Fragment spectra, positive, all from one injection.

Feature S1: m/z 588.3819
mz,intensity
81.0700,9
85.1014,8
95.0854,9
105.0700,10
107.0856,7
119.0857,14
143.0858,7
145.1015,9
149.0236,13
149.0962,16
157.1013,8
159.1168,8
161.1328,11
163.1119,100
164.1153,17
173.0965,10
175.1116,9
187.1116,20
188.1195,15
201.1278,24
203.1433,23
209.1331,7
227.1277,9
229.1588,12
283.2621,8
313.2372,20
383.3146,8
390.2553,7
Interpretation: Fragments with one fitting formula: 161.1328 C12H17+, 119.0857 C9H11+, 105.0700 C8H9+. It comes off at 6.1 min.

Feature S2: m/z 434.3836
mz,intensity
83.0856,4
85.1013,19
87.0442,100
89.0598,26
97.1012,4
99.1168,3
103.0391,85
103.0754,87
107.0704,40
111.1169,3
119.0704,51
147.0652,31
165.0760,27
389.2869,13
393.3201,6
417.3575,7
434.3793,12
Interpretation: Tentative composition C24H52NO5+. Another ion of the same compound would help confirm this. It comes off at 6.1 min.

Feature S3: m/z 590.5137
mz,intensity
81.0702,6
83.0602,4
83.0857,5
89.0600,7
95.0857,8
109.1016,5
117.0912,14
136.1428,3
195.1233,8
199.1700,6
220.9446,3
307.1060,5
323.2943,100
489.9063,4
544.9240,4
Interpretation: Ranked ion formulas (unconfirmed): C37H68NO4+ 0.77. If C37H68NO4+: peaks explained: 323.2943 C21H39O2+, 199.1700 C12H23O2+, 117.0912 C6H13O2+, 95.0857 C7H11+. It comes off at 6.4 min.

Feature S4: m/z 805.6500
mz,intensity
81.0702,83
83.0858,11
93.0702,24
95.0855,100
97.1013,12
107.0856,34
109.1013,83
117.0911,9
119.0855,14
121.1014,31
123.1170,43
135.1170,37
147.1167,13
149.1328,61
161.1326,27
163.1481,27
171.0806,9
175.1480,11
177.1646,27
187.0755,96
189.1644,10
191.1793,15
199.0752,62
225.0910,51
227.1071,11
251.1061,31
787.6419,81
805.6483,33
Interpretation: Mass differences fit H2O to 787.6419. Tentative composition C56H85O3+. Another ion of the same compound would help confirm this. It comes off at 6.4 min.

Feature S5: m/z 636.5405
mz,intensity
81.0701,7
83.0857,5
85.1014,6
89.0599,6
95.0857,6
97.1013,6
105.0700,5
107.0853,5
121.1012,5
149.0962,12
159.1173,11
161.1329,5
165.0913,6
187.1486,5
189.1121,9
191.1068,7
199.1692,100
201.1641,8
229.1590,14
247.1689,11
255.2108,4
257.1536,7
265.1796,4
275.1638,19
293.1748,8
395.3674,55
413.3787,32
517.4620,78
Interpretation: Fragments with one fitting formula: 159.1173 C12H15+, 149.0962 C10H13O+, 81.0701 C6H9+. It comes off at 6.5 min.

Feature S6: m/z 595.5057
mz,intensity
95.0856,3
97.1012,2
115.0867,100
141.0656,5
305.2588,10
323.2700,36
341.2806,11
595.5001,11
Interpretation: Assigned ions: 323.2700 C19H35N2O2+, 115.0867 C5H11N2O+. Tentatively CCCCCCC=CCCCCCCCC(=O)OC(CCCCCC)CCCCCCC(=O)NC(CCCN)C(=O)O or a related isomer (C35H66N2O5, [M+H]+). It comes off at 6.5 min.
Chance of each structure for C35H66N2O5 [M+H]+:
  CCCCCCC=CCCCCCCCC(=O)OC(CCCCCC)CCCCCCC(=O)NC(CCCN)C(=O)O, p=28%
  CCCCC=CCCCCCCCC(=O)OC(CCCCCCCC)CCCCCCC(=O)NC(CCCN)C(=O)O, p=7%
  CCCCCCC=CCCCCCCCC(=O)OC(CCCCCCC)CCCCCC(=O)NC(CCCN)C(=O)O (in silico), p=3%
  none of these, p=62%

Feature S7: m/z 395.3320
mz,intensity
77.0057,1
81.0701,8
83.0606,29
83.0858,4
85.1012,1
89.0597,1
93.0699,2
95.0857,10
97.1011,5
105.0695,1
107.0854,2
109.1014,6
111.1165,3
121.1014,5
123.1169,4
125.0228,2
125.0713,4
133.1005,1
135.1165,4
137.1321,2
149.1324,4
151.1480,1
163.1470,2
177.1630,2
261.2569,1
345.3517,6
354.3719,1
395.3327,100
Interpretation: Fragments with one fitting formula: 95.0857 C7H11+, 83.0606 C4H7N2+, 81.0701 C6H9+. It comes off at 6.6 min.

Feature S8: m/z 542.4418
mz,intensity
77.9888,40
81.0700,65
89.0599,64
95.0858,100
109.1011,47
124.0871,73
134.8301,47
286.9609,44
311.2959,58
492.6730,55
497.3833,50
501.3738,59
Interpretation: Mass differences fit C2H7N to 497.3833. Main product ions: 497.3833 C29H53O6+, 311.2959 C20H39O2+, 109.1011 C8H13+, 95.0858 C7H11+, 81.0700 C6H9+. Tentative composition C31H60NO6+. It comes off at 6.6 min.

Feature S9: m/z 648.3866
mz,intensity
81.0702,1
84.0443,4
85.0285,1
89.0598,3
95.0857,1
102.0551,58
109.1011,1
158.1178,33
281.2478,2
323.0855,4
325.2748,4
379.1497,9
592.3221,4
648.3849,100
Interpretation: Fragments with one fitting formula: 158.1178 C8H16NO2+, 102.0551 C4H8NO2+, 84.0443 C4H6NO+. Ranked ion formulas (unconfirmed): C34H54N3O9+ 0.11. It comes off at 6.6 min.

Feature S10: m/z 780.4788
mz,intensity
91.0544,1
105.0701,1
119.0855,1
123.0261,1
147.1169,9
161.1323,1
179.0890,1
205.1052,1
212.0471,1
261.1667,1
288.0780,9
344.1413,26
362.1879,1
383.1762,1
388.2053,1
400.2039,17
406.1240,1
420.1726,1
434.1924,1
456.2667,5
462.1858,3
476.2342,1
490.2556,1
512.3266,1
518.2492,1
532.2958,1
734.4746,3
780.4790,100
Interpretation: Mass differences fit CH2O2 to 734.4746. Fragments with one fitting formula: 147.1169 C11H15+. It comes off at 6.7 min.

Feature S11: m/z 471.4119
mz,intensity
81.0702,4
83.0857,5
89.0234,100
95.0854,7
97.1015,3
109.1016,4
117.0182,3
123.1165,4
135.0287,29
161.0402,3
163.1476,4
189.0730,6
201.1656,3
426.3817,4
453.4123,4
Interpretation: Fragments with one fitting formula: 95.0854 C7H11+, 89.0234 C3H5O3+. It comes off at 6.8 min.

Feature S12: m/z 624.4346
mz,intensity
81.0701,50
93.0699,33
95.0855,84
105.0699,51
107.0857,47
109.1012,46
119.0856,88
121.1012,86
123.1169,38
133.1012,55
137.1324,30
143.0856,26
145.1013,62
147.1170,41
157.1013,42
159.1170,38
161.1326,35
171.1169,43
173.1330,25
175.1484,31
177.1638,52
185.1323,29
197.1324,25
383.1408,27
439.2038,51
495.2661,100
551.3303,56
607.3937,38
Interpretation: Fragments with one fitting formula: 121.1012 C9H13+, 119.0856 C9H11+, 95.0855 C7H11+. Ranked ion formulas (unconfirmed): C31H62NO11+ 0.13. It comes off at 6.9 min.

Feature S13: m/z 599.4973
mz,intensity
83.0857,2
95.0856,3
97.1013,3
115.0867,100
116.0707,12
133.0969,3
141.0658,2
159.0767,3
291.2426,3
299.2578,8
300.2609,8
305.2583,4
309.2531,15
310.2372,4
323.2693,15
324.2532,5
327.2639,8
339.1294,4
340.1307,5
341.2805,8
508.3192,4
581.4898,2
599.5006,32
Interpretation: Fragment formulas: 323.2693 C19H35N2O2+, 309.2531 C18H33N2O2+, 116.0707 C5H10NO2+, 115.0867 C5H11N2O+. Ion C34H67N2O6+, likely [M+H]+ of C34H66N2O6; structure open. Class: Carboxylic acids and derivatives. It comes off at 6.9 min.

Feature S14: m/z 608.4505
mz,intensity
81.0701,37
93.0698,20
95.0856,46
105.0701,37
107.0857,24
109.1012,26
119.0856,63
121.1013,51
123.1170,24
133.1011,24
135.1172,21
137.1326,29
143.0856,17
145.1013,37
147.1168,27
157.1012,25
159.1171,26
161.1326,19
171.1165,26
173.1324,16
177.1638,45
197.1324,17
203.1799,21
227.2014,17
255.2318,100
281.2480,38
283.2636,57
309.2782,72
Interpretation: Fragments with one fitting formula: 121.1013 C9H13+, 119.0856 C9H11+, 95.0856 C7H11+. Ranked ion formulas (unconfirmed): C35H62NO7+ 0.44. It comes off at 7.0 min.

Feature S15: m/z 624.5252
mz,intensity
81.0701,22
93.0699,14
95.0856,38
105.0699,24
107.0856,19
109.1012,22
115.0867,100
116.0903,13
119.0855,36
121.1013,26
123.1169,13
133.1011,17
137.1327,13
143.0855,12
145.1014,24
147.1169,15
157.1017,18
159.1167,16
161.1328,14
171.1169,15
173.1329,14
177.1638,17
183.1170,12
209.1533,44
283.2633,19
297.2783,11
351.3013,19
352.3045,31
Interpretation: Fragments with one fitting formula: 119.0855 C9H11+, 115.0867 C5H11N2O+, 95.0856 C7H11+. It comes off at 7.0 min.

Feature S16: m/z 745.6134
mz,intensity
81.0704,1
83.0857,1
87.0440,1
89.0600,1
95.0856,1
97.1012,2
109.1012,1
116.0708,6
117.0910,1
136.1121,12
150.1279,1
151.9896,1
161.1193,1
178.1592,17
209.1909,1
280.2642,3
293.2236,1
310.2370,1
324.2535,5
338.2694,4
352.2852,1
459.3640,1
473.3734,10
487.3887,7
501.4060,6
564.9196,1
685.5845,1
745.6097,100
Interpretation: Fragments with one fitting formula: 136.1121 C9H14N+, 116.0708 C5H10NO2+, 97.1012 C7H13+. It comes off at 7.0 min.

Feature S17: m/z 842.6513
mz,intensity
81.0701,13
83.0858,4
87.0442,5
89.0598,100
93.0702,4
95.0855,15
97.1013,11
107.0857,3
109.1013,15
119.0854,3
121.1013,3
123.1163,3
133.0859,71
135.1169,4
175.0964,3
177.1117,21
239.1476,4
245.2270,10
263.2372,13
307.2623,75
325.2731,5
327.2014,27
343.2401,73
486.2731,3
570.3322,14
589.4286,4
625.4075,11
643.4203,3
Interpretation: Fragments with one fitting formula: 109.1013 C8H13+, 95.0855 C7H11+, 89.0598 C4H9O2+. Often a marker: 89.0598 (polyethylene glycol unit); isomers are possible. It comes off at 7.1 min.

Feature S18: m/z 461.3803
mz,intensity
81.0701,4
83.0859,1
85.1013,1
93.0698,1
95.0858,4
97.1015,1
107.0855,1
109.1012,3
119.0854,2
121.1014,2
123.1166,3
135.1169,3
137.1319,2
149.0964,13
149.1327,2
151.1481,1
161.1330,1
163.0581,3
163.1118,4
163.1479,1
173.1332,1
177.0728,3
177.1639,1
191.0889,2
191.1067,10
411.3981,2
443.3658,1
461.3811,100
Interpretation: Fragments with one fitting formula: 149.0964 C10H13O+, 95.0858 C7H11+, 81.0701 C6H9+. It comes off at 7.2 min.

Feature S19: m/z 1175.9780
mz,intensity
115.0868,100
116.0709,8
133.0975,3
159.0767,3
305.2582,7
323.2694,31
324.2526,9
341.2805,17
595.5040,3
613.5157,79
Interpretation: Fragments with one fitting formula: 116.0709 C5H10NO2+, 115.0868 C5H11N2O+. It comes off at 7.2 min.

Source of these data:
Sample origin: Amycolatopsis
MS platform: Q-Exactive
Preparation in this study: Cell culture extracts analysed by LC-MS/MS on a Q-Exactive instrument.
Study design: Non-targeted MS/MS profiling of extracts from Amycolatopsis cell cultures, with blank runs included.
Run details: material: cell culture extract; method: Q-Exactive LC-MS/MS
Dataset: Amycolatopsis Extracts
